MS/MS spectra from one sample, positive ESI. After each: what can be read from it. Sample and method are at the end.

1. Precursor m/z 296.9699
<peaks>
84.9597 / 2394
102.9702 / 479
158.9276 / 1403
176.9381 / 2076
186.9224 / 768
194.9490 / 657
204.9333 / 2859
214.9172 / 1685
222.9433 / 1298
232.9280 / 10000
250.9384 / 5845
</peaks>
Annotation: Reads as inorganic or metal-containing ion. It comes off at 12.0 min.

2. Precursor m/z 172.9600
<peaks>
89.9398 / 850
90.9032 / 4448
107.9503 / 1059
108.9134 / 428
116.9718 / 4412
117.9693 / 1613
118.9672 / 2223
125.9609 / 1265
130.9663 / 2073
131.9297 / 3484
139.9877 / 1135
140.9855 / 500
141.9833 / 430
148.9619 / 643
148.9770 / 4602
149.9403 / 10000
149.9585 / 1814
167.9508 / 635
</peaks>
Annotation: Reads as inorganic or metal-containing ion. It comes off at 11.9 min.

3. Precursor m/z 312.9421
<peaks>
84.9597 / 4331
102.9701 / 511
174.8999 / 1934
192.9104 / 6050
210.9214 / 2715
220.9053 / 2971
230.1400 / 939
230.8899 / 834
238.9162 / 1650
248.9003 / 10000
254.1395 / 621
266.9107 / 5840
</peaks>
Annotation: Reads as inorganic or metal-containing ion. It comes off at 12.0 min.

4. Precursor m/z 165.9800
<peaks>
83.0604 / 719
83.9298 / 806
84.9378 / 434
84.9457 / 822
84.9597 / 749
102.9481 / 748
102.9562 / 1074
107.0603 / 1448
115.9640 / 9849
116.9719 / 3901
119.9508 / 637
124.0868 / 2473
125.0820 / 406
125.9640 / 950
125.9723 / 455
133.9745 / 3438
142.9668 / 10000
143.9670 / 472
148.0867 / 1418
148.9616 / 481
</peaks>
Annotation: Reads as inorganic or metal-containing ion. It comes off at 11.9 min.

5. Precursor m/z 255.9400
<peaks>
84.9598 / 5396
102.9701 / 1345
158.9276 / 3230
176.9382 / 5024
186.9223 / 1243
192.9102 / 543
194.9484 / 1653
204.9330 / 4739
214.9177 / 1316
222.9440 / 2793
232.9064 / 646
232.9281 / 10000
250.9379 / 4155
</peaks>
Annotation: Reads as inorganic or metal-containing ion. It comes off at 12.0 min.

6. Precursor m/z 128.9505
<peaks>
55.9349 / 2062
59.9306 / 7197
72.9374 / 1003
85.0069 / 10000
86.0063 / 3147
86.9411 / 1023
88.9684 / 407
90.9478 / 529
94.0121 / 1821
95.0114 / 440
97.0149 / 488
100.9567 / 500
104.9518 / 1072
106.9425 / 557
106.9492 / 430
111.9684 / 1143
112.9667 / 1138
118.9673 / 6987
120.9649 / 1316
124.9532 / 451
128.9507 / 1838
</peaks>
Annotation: Reads as inorganic or metal-containing ion. It comes off at 11.9 min.

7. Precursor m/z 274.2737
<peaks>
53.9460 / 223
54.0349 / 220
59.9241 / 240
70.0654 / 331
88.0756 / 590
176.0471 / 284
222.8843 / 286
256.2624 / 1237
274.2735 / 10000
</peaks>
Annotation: C16H36NO2+; most likely C16H35NO2 as [M+H]+. No structure assigned. It comes off at 11.9 min.

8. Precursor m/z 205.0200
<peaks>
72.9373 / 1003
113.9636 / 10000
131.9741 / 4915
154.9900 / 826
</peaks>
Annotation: Reads as inorganic or metal-containing ion. It comes off at 12.0 min.

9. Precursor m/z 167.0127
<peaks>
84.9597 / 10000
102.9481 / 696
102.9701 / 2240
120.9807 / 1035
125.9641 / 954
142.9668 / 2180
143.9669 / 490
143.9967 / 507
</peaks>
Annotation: Reads as inorganic or metal-containing ion. It comes off at 11.9 min.

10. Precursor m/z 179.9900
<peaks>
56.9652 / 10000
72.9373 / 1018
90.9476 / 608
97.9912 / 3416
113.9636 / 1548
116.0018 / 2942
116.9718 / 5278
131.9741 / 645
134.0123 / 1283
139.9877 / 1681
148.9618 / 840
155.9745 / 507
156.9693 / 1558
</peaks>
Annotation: Reads as inorganic or metal-containing ion. It comes off at 12.0 min.

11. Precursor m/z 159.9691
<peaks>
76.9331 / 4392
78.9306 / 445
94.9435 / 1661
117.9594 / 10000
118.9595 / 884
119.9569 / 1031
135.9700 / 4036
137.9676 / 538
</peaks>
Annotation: Reads as inorganic or metal-containing ion. It comes off at 12.0 min.

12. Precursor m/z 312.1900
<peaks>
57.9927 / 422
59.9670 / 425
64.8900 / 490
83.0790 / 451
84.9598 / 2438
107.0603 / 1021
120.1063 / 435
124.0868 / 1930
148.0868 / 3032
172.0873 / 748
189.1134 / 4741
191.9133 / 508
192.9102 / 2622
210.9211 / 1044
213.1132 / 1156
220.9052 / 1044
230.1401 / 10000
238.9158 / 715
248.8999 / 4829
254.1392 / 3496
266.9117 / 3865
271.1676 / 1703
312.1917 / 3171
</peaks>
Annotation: Small ions: 148.0868 C8H10N3+, 124.0868 C6H10N3+, 107.0603 C6H7N2+. It comes off at 11.9 min.

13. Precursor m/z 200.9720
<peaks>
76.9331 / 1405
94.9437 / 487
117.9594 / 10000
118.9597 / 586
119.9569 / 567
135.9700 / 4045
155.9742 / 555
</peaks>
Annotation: Reads as inorganic or metal-containing ion. It comes off at 11.9 min.

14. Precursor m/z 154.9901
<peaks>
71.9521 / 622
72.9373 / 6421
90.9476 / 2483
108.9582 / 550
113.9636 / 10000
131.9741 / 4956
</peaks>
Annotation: Reads as inorganic or metal-containing ion. It comes off at 12.0 min.

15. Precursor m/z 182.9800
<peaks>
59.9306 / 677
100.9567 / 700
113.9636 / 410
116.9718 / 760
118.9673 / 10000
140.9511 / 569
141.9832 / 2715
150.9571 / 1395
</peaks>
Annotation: Reads as inorganic or metal-containing ion. It comes off at 11.9 min.

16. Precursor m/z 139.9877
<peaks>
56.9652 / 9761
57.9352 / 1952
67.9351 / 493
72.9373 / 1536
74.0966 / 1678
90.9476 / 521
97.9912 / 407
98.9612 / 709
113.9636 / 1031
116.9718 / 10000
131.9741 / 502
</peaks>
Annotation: Reads as inorganic or metal-containing ion. It comes off at 12.0 min.

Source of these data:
Sample origin: Homo sapiens
Mass spectrometer: Q Exactive
Preparation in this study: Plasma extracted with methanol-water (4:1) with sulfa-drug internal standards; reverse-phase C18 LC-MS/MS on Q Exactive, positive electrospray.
This injection: material: blood plasma; clinical group: sleep deprivation; method: C18 positive mode Q Exactive; extract: methanol-water (4:1); time: Visit1; sampling clock time: 11:15
Data set: ONR Primary - Human-Plasma
